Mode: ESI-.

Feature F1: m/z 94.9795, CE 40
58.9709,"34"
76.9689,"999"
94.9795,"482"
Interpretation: Reads as inorganic or metal-containing ion. Estimated probability 0.65. Retention 1616 s.

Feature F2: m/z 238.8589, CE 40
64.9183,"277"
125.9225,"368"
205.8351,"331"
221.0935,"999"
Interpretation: Reads as inorganic or metal-containing ion. Estimated probability 0.65. Retention 1532 s.

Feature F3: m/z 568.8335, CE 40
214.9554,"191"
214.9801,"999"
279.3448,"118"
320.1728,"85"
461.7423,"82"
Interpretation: Reads as inorganic or metal-containing ion. Estimated probability 0.65. Retention 1491 s.

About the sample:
Mass spectrometer: Thermo Q Exactive Orbitrap
Run type: medium control
Treatment: untreated
Material: DMEM with 10% fetal bovine serum
Sample: chromatography: HILIC; SeQuant ZIC-pHILIC 5um polymer, 150x2.1mm; group: NT
Project: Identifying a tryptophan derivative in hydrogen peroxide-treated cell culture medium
